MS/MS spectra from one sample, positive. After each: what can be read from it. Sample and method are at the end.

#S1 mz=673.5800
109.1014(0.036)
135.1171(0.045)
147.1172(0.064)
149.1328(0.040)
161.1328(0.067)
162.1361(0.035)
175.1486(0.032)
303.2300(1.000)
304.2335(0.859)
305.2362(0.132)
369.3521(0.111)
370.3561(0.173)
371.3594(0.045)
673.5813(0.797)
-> Tentative composition C41H78NaO5+. This ion alone may not settle the call. Elutes at 1703 s.
Fragment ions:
135.1171: C10H15+
147.1172: C11H15+
161.1328: C12H17+
673.5813: C41H78NaO5+ precursor

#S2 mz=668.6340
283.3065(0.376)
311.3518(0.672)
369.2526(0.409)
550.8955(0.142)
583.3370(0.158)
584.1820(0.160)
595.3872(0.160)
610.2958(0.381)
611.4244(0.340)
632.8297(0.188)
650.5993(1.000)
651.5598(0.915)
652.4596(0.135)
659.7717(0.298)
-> A weak lead: CE 18:1, C45H78O2, [M+NH4]+. Elutes at 1750 s.

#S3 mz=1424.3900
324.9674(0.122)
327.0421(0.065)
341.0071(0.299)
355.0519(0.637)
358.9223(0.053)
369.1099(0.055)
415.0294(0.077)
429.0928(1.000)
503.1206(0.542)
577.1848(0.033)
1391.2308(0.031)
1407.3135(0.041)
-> Reads as siloxane background ion. This scan alone may not settle the call. Elutes at 1598 s.

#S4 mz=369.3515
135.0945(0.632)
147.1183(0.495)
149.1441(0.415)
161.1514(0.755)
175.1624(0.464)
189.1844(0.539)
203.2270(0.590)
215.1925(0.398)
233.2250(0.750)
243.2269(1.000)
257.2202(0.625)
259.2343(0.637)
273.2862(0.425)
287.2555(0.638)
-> Tentative composition C27H45+. This scan alone may not settle the call. Much of the strong signal is not assigned to this ion. Elutes at 1745 s.

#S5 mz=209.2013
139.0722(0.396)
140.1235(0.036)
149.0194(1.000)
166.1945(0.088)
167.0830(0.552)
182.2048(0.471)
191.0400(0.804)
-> Composition C13H25N2+; not identified further. This scan alone may not settle the call. Much of the strong signal is not assigned to this ion. Elutes at 1712 s.

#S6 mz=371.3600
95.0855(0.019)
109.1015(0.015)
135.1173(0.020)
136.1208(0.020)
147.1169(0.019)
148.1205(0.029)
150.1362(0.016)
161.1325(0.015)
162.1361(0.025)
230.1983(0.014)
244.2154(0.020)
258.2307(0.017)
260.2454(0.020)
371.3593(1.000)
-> Fragments with one fitting formula: 161.1325 C12H17+, 147.1169 C11H15+, 135.1173 C10H15+, 109.1015 C8H13+, 95.0855 C7H11+. No formula scored well. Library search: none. Elutes at 1708 s.

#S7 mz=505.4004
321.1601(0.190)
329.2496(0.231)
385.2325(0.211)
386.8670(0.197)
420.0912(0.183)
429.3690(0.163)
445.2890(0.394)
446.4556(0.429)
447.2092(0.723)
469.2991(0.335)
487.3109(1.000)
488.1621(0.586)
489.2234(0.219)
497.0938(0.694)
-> Tentative composition C30H53N2O4+. This scan alone may not settle the call. Much of the strong signal is not assigned to this ion. Elutes at 1755 s.

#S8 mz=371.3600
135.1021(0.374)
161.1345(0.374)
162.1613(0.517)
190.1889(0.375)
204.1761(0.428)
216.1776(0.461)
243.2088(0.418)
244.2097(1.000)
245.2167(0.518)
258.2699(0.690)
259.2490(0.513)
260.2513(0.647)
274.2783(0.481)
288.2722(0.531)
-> Fragments with one fitting formula: 162.1613 C7H20N3O+, 135.1021 C6H15O3+. No formula scored well. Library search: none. Elutes at 1742 s.

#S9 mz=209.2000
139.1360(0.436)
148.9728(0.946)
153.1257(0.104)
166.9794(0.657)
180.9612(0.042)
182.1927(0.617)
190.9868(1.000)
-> Composition C13H25N2+; not identified further. This scan alone may not settle the call. Much of the strong signal is not assigned to this ion. Elutes at 1677 s.

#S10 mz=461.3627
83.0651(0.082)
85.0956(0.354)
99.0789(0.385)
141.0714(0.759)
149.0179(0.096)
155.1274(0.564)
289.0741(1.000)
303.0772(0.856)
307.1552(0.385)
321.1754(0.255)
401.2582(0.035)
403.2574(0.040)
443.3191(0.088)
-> Tentative composition C29H49O4+. This scan alone may not settle the call. Much of the strong signal is not assigned to this ion. Elutes at 1592 s.

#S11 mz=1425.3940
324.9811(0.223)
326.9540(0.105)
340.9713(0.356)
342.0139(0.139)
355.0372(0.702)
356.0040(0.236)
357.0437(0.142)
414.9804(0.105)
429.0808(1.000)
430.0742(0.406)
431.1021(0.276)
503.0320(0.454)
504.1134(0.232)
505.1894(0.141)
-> Reads as siloxane background ion. This scan alone may not settle the call. Elutes at 1597 s.

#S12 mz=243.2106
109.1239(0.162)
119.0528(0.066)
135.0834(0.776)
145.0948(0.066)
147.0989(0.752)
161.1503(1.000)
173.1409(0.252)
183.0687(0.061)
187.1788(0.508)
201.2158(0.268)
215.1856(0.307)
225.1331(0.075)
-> Composition C18H27+; not identified further. This scan alone may not settle the call. Much of the strong signal is not assigned to this ion. Elutes at 1706 s.

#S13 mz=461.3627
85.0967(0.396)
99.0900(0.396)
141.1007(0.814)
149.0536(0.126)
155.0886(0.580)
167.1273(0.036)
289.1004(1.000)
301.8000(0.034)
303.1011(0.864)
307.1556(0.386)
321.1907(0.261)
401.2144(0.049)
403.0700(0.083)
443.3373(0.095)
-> Tentative composition C29H49O4+. This ion alone may not settle the call. Much of the strong signal is not assigned to this ion. Elutes at 1717 s.

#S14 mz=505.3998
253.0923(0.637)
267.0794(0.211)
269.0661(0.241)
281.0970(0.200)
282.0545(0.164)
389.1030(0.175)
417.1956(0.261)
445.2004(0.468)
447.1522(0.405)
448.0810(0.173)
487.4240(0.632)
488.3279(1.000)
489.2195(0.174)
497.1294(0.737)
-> Tentative composition C30H53N2O4+. This scan alone may not settle the call. Much of the strong signal is not assigned to this ion. Elutes at 1644 s.

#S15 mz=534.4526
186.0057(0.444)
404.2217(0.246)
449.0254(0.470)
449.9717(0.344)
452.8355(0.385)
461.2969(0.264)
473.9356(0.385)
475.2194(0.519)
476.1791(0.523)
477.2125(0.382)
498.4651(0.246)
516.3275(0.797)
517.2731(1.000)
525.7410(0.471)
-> Tentative composition C33H60NO4+. This scan alone may not settle the call. Elutes at 1759 s.

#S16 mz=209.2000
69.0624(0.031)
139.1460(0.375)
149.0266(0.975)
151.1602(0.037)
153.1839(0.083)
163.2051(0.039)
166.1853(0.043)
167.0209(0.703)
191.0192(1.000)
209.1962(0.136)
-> Tentative composition C13H25N2+. This scan alone may not settle the call. Much of the strong signal is not assigned to this ion. Elutes at 1621 s.

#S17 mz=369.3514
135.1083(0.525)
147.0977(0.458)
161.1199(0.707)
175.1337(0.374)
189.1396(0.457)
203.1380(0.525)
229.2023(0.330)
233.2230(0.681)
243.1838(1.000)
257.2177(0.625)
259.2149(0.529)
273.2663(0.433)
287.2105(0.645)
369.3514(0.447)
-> Composition C27H45+; not identified further. This scan alone may not settle the call. Much of the strong signal is not assigned to this ion. Elutes at 1705 s.

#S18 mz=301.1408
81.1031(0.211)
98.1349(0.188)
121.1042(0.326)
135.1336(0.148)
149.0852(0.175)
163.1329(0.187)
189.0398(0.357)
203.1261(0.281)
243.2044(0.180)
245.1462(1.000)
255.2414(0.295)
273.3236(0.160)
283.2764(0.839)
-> Tentative composition C16H22NaO4+. This scan alone may not settle the call. Elutes at 1681 s.

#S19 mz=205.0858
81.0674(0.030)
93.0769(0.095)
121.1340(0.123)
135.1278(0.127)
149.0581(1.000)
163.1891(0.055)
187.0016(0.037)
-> Tentative composition C12H13O3+. This scan alone may not settle the call. Much of the strong signal is not assigned to this ion. Elutes at 1700 s.

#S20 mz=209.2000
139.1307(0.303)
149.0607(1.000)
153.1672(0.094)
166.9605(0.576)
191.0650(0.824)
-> Tentative composition C13H25N2+. This scan alone may not settle the call. Much of the strong signal is not assigned to this ion. Elutes at 1737 s.

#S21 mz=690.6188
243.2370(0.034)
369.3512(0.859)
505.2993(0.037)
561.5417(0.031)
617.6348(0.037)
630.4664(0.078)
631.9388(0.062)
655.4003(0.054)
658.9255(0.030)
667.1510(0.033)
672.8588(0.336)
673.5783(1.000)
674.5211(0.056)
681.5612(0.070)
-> Tentative composition C47H80NO2+. Elutes at 1690 s.

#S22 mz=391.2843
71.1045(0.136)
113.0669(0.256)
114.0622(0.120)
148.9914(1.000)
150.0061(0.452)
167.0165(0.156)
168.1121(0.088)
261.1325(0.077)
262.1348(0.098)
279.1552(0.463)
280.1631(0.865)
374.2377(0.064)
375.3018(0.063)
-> Tentative composition C24H39O4+. Much of the strong signal is not assigned to this ion. Elutes at 1719 s.

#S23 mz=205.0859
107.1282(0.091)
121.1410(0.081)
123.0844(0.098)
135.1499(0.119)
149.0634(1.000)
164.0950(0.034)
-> Tentative composition C12H13O3+. This scan alone may not settle the call. Much of the strong signal is not assigned to this ion. Elutes at 1741 s.

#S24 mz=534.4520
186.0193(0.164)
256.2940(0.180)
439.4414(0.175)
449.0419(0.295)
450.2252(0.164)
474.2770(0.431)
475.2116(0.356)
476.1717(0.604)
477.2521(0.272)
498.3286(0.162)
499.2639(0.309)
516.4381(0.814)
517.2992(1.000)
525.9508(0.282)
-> Tentative composition C33H60NO4+. Elutes at 1718 s.

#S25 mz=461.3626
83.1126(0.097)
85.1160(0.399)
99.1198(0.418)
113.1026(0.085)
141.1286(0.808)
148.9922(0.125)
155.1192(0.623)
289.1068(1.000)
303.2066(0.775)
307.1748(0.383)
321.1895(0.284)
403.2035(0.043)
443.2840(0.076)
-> Tentative composition C29H49O4+. This ion alone may not settle the call. Much of the strong signal is not assigned to this ion. Elutes at 1635 s.

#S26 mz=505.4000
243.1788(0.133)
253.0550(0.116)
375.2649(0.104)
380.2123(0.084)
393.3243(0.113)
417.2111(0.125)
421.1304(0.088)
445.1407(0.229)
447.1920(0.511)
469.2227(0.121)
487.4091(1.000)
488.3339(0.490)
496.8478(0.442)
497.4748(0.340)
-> Composition C30H53N2O4+; not identified further. This scan alone may not settle the call. Much of the strong signal is not assigned to this ion. Elutes at 1687 s.

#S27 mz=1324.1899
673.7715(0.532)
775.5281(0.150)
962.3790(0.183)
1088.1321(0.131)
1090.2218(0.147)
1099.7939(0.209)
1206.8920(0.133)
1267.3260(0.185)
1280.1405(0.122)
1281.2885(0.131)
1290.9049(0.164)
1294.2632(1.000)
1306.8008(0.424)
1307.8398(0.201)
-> Composition C90H156NaO4+; not identified further. This ion alone may not settle the call. Elutes at 1740 s.

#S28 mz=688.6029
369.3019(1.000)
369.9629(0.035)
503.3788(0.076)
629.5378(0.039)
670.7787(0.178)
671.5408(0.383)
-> Tentative composition C47H78NO2+. This scan alone may not settle the call. Elutes at 1655 s.

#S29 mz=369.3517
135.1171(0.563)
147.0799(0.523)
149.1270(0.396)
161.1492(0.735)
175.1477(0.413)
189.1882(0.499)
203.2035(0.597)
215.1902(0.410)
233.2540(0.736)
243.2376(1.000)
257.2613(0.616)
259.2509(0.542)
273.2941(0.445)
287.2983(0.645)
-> Composition C27H45+; not identified further. This scan alone may not settle the call. Much of the strong signal is not assigned to this ion. Elutes at 1654 s.

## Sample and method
Organism: Homo sapiens
Instrument: LTQ Velos ETD
Study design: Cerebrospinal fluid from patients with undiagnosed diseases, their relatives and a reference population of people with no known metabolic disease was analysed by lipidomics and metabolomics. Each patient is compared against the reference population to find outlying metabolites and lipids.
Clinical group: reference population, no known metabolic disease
Method: LC-MS/MS lipidomics, positive mode
Material: cerebrospinal fluid
Dataset: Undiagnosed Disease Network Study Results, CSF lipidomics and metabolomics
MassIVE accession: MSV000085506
